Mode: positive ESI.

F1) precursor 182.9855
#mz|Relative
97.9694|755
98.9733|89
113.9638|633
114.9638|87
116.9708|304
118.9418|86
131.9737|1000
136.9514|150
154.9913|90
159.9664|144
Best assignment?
Likely inorganic or metal-containing ion. tR 12.5 min.

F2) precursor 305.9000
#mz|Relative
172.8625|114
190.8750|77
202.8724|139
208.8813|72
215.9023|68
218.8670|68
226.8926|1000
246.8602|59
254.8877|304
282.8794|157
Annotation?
Likely inorganic or metal-containing ion. tR 12.5 min.

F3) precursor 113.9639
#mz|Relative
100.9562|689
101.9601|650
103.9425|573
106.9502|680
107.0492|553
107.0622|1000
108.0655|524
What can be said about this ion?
Likely inorganic or metal-containing ion. This scan alone may not settle the call. tR 12.4 min.

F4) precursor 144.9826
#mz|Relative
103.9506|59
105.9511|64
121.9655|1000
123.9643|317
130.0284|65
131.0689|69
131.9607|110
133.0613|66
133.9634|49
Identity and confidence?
Likely inorganic or metal-containing ion. tR 12.2 min.

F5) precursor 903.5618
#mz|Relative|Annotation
537.2467|257|
538.2532|381|C29H36N3O7+
565.2416|319|C33H33N4O5+
566.2480|215|
607.2567|206|C35H35N4O6+
624.2561|195|C35H36N4O7+•
625.2626|1000|C35H37N4O7+
626.2666|380|
885.5494|186|C55H73N4O6+ (H2O lost)
903.5601|693|C55H75N4O7+ precursor
Which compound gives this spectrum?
[M+H]+ of C55H74N4O7; a weak lead is C=Cc1c(C)c2cc3nc(c4c5nc(cc6[nH]c(cc1[nH]2)c(C)c6CC)C(C)=C5C(=O)OC4(O)C(=O)OC)C(CCC(=O)OCC=C(C)CCCC(C)CCCC(C)CCCC(C)C)C3C or something close to it. This scan alone may not settle the call. tR 12.1 min.
Structure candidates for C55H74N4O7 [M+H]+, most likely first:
- C=Cc1c(C)c2cc3nc(c4c5nc(cc6[nH]c(cc1[nH]2)c(C)c6CC)C(C)=C5C(=O)OC4(O)C(=O)OC)C(CCC(=O)OCC=C(C)CCCC(C)CCCC(C)CCCC(C)C)C3C, p=57%
- something else, p=43%

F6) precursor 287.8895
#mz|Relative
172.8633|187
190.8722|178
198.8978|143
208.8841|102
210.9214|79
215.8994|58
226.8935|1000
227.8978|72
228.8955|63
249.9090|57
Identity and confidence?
Likely inorganic or metal-containing ion. tR 12.6 min.

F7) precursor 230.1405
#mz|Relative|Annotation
107.0617|155|
124.0874|284|C6H10N3+
131.0583|61|
148.0872|743|C8H10N3+ (C4H6N2 lost)
149.0853|105|
150.0859|48|
172.0869|114|C10H10N3+ (C2H6N2 lost)
189.1113|153|
190.0945|63|
230.1409|1000|C12H16N5+ precursor
What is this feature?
Likely formula C12H15N5 ([M+H]+, ion C12H16N5+). Likely class: Diazines. This scan alone may not settle the call. tR 12.3 min.
Structure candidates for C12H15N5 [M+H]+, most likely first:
- Cc1cc(Nc2cc(C)nc(C)n2)nc(C)n1, p=34%
- something else, p=66%

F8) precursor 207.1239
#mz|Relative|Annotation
105.0735|75|
110.0845|79|
121.0738|78|
124.0872|259|C6H10N3+ (C4H5NO lost)
148.0868|1000|C8H10N3+ (C2H5NO lost)
149.0699|165|C8H9N2O+ (C2H6N2 lost)
149.0905|103|
165.1157|448|
205.1124|75|
205.1405|93|
What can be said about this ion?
Likely formula C10H14N4O ([M+H]+, ion C10H15N4O+). This scan alone may not settle the call. tR 12.2 min.

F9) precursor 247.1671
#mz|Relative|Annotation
107.0613|44|
124.0870|1000|C6H10N3+
125.0907|30|
148.0867|349|C8H10N3+ (C4H9N3 lost)
149.0902|34|
165.1148|110|
187.0665|21|
188.1203|22|
189.1160|98|
206.1427|26|
Which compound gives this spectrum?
Ion formula probably C12H19N6+. This ion alone may not settle the call. tR 12.2 min.

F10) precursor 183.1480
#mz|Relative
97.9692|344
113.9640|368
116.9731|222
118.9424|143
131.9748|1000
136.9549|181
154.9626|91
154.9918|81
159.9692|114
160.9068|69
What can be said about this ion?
Likely inorganic or metal-containing ion. tR 13.1 min.

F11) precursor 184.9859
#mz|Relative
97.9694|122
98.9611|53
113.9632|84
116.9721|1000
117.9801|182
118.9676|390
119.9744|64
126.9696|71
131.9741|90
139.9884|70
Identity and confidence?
Likely inorganic or metal-containing ion. tR 12.4 min.

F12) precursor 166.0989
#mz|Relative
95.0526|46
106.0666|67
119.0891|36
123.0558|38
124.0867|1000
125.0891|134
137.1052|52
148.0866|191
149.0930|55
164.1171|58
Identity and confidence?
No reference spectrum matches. No formula scored well. Fragments with one fitting formula: 148.0866 C8H10N3+, 124.0867 C6H10N3+. tR 12.2 min.

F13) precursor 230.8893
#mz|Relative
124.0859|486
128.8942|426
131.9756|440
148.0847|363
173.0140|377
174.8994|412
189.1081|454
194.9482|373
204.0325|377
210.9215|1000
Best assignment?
Ion formula probably C4HBrNaO5+. tR 12.7 min.

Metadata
Organism or sample type: Atta texana
MS platform: maXis
Run details: material: fungus garden; setting: fungus garden layer D; extract: dichloromethane-methanol (2:1); method: C18 reversed phase LC, maXis Q-TOF, ESI positive
Dataset: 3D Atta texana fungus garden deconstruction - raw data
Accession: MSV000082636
